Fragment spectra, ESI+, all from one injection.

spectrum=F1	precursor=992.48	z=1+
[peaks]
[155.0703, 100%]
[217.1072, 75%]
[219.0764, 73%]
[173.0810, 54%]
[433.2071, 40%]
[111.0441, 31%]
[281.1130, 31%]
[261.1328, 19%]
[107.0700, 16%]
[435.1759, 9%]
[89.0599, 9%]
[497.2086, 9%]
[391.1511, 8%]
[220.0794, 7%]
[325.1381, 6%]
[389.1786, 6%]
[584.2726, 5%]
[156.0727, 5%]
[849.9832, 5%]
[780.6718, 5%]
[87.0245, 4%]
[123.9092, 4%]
Low-mass fragments fit 173.0810 C8H13O4+, 155.0703 C8H11O3+, 111.0441 C6H7O2+, 107.0700 C4H11O3+, 89.0599 C4H9O2+. Formula: undetermined. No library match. It comes off at 515 s.

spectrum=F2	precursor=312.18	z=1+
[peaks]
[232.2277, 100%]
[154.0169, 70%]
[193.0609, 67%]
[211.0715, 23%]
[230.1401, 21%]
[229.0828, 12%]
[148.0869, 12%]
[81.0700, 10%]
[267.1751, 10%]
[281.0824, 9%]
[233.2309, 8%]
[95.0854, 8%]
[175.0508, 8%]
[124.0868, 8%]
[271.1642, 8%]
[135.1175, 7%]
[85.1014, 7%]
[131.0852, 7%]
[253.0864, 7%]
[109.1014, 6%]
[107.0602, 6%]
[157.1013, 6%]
Low-mass fragments fit 157.1013 C12H13+, 148.0869 C8H10N3+, 135.1175 C10H15+, 131.0852 C10H11+, 124.0868 C6H10N3+, 109.1014 C8H13+, 107.0602 C6H7N2+, 95.0854 C7H11+, 85.1014 C6H13+, 81.0700 C6H9+. Formula: undetermined. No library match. It comes off at 516 s.

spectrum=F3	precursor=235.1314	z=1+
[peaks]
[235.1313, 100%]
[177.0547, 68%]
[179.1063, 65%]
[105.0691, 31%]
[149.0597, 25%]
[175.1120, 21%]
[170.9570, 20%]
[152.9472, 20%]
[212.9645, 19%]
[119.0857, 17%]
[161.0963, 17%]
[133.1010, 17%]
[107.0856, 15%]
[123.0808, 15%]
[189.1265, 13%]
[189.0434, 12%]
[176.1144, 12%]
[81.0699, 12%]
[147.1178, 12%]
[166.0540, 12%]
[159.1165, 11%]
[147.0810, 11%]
Low-mass fragments fit 159.1165 C12H15+, 133.1010 C10H13+, 123.0808 C8H11O+, 119.0857 C9H11+, 107.0856 C8H11+, 81.0699 C6H9+. Formula: undetermined. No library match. It comes off at 516 s.

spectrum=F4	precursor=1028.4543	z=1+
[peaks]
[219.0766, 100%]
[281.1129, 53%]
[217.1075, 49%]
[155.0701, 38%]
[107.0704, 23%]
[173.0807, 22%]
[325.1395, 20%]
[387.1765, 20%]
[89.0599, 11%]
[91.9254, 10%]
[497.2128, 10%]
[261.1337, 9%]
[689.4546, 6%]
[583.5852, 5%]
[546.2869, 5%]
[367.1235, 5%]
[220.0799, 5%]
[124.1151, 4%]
Low-mass fragments fit 155.0701 C8H11O3+, 107.0704 C4H11O3+, 89.0599 C4H9O2+. Formula: undetermined. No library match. It comes off at 518 s.

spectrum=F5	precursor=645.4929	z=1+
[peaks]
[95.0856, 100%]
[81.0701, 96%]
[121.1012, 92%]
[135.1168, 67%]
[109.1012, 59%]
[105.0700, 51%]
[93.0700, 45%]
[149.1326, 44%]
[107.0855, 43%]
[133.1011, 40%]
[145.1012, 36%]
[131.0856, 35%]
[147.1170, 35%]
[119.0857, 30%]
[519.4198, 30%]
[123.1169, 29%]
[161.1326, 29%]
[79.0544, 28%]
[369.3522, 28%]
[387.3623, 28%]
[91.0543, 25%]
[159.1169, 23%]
Low-mass fragments fit 161.1326 C12H17+, 159.1169 C12H15+, 149.1326 C11H17+, 147.1170 C11H15+, 145.1012 C11H13+, 135.1168 C10H15+, 133.1011 C10H13+, 131.0856 C10H11+, 123.1169 C9H15+, 121.1012 C9H13+, 119.0857 C9H11+, 109.1012 C8H13+, 107.0855 C8H11+, 105.0700 C8H9+, 95.0856 C7H11+, 93.0700 C7H9+, 91.0543 C7H7+, 81.0701 C6H9+, 79.0544 C6H7+. Possible markers: 91.0543 (benzyl or tropylium). Formula: undetermined. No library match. It comes off at 519 s.

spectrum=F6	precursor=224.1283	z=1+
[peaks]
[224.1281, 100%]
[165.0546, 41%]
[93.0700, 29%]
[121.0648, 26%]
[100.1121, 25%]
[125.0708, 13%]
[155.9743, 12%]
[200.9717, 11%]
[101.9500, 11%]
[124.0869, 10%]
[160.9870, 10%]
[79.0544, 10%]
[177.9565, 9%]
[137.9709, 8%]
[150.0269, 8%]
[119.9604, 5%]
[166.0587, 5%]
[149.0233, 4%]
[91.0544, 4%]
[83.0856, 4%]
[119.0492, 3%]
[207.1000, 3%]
Low-mass fragments fit 121.0648 C8H9O+, 100.1121 C6H14N+, 93.0700 C7H9+, 91.0544 C7H7+, 83.0856 C6H11+, 79.0544 C6H7+. Formula: undetermined. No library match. It comes off at 520 s.

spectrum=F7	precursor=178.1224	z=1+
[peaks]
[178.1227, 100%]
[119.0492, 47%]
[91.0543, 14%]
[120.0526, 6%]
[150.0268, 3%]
Low-mass fragments fit 91.0543 C7H7+. Possible markers: 91.0543 (benzyl or tropylium). Formula: undetermined. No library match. It comes off at 521 s.

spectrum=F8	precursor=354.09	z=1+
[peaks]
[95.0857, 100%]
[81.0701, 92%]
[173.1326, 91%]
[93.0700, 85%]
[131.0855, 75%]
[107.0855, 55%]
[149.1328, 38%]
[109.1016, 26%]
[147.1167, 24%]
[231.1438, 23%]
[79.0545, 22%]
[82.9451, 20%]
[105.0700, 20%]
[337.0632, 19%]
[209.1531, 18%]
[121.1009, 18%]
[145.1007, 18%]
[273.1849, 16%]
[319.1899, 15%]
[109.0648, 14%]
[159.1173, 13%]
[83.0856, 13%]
Low-mass fragments fit 149.1328 C11H17+, 147.1167 C11H15+, 145.1007 C11H13+, 131.0855 C10H11+, 121.1009 C9H13+, 109.1016 C8H13+, 109.0648 C7H9O+, 107.0855 C8H11+, 105.0700 C8H9+, 95.0857 C7H11+, 93.0700 C7H9+, 83.0856 C6H11+, 81.0701 C6H9+, 79.0545 C6H7+. Formula: undetermined. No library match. It comes off at 523 s.

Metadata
Source given for the study: environmental samples
Acquired on: Q Exactive
Study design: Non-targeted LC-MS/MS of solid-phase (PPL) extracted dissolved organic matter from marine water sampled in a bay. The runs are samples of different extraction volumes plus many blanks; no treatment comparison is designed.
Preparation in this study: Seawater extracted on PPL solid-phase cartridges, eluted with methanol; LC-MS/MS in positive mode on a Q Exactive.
Extract: PPL solid-phase extraction
Material: seawater dissolved organic matter
Method: positive mode
Study: Marine DOM Hawaii K-Bay Survey
